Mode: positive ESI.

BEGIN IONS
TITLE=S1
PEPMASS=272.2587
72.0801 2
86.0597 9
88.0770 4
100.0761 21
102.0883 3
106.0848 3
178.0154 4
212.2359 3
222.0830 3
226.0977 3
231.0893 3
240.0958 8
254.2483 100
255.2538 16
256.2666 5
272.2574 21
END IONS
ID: Ion formula probably C16H34NO2+. A better scan would help confirm this. Retention time: 5.4 min.
Peak assignments: 86.0597: C4H8NO+ (loss of C12H26O) | 100.0761: C5H10NO+ (loss of C11H24O) | 254.2483: C16H32NO+ (loss of H2O) | 272.2574: C16H34NO2+ precursor

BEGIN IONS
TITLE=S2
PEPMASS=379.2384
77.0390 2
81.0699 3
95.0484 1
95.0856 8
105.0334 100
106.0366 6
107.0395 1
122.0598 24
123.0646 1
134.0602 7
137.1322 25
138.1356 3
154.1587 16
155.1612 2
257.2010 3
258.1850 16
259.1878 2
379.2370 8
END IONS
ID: [M+H]+ of C24H30N2O2; best candidate, uncertain: N-[(5-benzamido-1,3,3-trimethylcyclohexyl)methyl]benzamide, CC1(C)CC(NC(=O)c2ccccc2)CC(C)(CNC(=O)c2ccccc2)C1. Retention time: 5.7 min.
Peak assignments: 95.0856: C7H11+ | 105.0334: C7H5O+ | 122.0598: C7H8NO+ | 134.0602: C8H8NO+ | 137.1322: C10H17+ | 154.1587: C10H20N+ | 258.1850: C17H24NO+ (loss of C7H7NO) | 379.2370: C24H31N2O2+ precursor
Ranked candidates for C24H30N2O2 [M+H]+: N-[(5-benzamido-1,3,3-trimethylcyclohexyl)methyl]benzamide, CC1(C)CC(NC(=O)c2ccccc2)CC(C)(CNC(=O)c2ccccc2)C1 65% | N-[4-(2-benzamidopropan-2-yl)-1-methylcyclohexyl]benzamide, CC1(NC(=O)c2ccccc2)CCC(C(C)(C)NC(=O)c2ccccc2)CC1 4% | not listed 31%

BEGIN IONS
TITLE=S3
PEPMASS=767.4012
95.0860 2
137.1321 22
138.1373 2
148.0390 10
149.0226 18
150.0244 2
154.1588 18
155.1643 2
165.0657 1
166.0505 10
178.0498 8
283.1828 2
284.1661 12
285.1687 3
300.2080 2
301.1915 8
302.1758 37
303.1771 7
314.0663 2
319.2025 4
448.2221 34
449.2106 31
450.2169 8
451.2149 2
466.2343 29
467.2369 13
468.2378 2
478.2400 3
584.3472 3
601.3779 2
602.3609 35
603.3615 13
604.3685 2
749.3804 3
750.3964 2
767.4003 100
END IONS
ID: C44H55N4O8+; most likely C44H54N4O8 as [M+H]+. No structure assigned. Retention time: 5.7 min.
Peak assignments: 95.0860: C7H11+ | 137.1321: C10H17+ | 148.0390: C8H6NO2+ | 149.0226: C8H5O3+ | 154.1588: C10H20N+ | 166.0505: C8H8NO3+ | 178.0498: C9H8NO3+ | 301.1915: C18H25N2O2+ | 302.1758: C18H24NO3+ | 314.0663: C16H12NO6+ | 448.2221: C26H30N3O4+ | 449.2106: C31H29O3+ | 584.3472: C36H46N3O4+ (loss of C8H9NO4) | 601.3779: C41H49N2O2+ (loss of C3H6N2O6) | 602.3609: C41H48NO3+ (loss of C3H7N3O5) | 604.3685: C43H46N3+ (loss of CH9NO8) | 767.4003: C44H55N4O8+ precursor

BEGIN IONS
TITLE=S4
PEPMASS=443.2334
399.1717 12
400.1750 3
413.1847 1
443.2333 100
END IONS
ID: Composition C28H31N2O3+; not identified further. Retention time: 5.7 min.

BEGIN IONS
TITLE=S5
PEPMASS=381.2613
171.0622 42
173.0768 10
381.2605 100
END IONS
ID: Ion formula probably C20H38NaO5+. Retention time: 5.8 min.
Peak assignments: 171.0622: C6H12NaO4+ | 381.2605: C20H38NaO5+ precursor

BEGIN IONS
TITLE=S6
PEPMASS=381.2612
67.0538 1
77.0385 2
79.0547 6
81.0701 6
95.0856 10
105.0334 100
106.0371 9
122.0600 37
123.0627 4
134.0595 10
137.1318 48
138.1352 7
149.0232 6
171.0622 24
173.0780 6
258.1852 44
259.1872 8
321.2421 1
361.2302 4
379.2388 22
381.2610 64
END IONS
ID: Low-mass fragments fit 137.1318 C10H17+, 122.0600 C7H8NO+, 95.0856 C7H11+, 81.0701 C6H9+, 79.0547 C6H7+. No formula scored well. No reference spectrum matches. Retention time: 5.9 min.

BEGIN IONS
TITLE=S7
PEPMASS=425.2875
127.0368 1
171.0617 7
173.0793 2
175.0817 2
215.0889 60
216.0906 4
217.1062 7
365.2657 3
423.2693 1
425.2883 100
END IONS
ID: C22H42NaO6+; most likely C22H42O6 as [M+Na]+. No structure assigned. Retention time: 5.9 min.
Peak assignments: 171.0617: C6H12NaO4+ | 215.0889: C8H16NaO5+ | 217.1062: C10H17O5+ | 365.2657: C20H38NaO4+ (loss of C2H4O2) | 425.2883: C22H42NaO6+ precursor

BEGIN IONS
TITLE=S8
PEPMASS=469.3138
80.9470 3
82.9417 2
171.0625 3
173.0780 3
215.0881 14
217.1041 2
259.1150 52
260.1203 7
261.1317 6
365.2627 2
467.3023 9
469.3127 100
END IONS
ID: Formula candidates: C24H46NaO7+ 0.20. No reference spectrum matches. Retention time: 5.9 min.

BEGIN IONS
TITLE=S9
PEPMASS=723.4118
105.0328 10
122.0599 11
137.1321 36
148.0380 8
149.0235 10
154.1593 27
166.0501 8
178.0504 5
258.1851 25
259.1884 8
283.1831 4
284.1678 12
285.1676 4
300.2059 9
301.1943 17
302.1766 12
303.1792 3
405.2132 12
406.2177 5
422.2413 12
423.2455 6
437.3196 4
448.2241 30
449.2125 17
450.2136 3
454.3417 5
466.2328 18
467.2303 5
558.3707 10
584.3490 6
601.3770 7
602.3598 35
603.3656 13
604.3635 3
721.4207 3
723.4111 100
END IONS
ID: C43H55N4O6+; most likely C43H54N4O6 as [M+H]+. No structure assigned. Retention time: 6.0 min.
Peak assignments: 105.0328: C7H5O+ | 122.0599: C7H8NO+ | 137.1321: C10H17+ | 148.0380: C6H4N4O+• | 149.0235: C8H5O3+ | 154.1593: C10H20N+ | 166.0501: C8H8NO3+ | 178.0504: C9H8NO3+ | 258.1851: C17H24NO+ | 285.1676: C13H23N3O4+• | 300.2059: C18H26N3O+ | 301.1943: C23H25+ | 302.1766: C21H22N2+• | 405.2132: C20H29N4O5+ | 422.2413: C22H34N2O6+• | 437.3196: C33H41+ | 454.3417: C28H44N3O2+ | 466.2328: C26H32N3O5+ | 467.2303: C27H33NO6+• | 601.3770: C41H49N2O2+ (loss of C2H6N2O4) | 723.4111: C43H55N4O6+ precursor

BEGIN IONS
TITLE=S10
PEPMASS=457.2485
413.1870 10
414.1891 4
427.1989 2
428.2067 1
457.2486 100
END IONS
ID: Composition C29H33N2O3+; not identified further. A better scan would help confirm this. Retention time: 6.1 min.
Peak assignments: 413.1870: C26H25N2O3+ (loss of C3H8) | 457.2486: C29H33N2O3+ precursor

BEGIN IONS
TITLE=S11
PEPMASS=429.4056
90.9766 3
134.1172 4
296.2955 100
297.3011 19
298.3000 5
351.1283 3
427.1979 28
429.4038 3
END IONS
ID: Formula candidates: C25H53N2O3+ 0.38. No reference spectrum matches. Retention time: 6.4 min.

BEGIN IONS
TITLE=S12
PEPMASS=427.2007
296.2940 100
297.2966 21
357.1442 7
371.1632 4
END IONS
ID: Ion formula probably C25H28N2NaO3+. This ion alone may not settle the call. Much of the strong signal is not assigned to this ion. Retention time: 6.4 min.

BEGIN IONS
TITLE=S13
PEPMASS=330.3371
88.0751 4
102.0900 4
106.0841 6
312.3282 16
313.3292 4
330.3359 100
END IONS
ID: Composition C20H44NO2+; not identified further. A better scan would help confirm this. Retention time: 6.5 min.

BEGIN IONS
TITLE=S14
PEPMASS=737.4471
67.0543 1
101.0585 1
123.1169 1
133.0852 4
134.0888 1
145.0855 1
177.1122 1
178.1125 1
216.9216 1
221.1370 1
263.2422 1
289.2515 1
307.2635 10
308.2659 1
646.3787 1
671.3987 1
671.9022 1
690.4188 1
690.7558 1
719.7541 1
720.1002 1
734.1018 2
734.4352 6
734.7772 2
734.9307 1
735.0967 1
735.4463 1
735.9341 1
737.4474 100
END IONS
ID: Low-mass fragments fit 145.0855 C7H13O3+, 123.1169 C9H15+, 67.0543 C5H7+. No formula scored well. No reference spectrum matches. Retention time: 6.5 min.

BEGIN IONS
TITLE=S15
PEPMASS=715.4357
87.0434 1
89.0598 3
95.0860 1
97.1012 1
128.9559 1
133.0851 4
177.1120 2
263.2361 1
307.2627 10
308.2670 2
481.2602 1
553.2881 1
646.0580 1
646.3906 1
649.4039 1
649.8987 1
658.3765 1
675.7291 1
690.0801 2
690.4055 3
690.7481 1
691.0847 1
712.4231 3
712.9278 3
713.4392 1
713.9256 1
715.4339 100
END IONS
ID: Low-mass fragments fit 97.1012 C7H13+, 95.0860 C7H11+, 89.0598 C4H9O2+, 87.0434 C4H7O2+. Commonly read as 89.0598 (polyethylene glycol unit), though other structures fit. No formula scored well. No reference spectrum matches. Retention time: 6.5 min.

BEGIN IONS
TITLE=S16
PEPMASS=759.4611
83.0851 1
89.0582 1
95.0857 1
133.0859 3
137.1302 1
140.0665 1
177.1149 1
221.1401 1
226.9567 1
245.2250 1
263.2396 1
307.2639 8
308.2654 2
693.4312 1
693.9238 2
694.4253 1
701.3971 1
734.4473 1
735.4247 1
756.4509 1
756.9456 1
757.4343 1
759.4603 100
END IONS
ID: Low-mass fragments fit 133.0859 C6H13O3+, 95.0857 C7H11+, 83.0851 C6H11+. Commonly read as 133.0859 (polyethylene glycol unit), though other structures fit. No formula scored well. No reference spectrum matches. Retention time: 6.5 min.

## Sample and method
Source given for the study: Marine Sediment
Acquired on: impact
This injection: material: marine reef sediment; extract: 50% methanol; method: C18 RP-UHPLC, positive mode, Bruker maXis Impact
Study: SEED Sediment Samples Dec 2018
Repository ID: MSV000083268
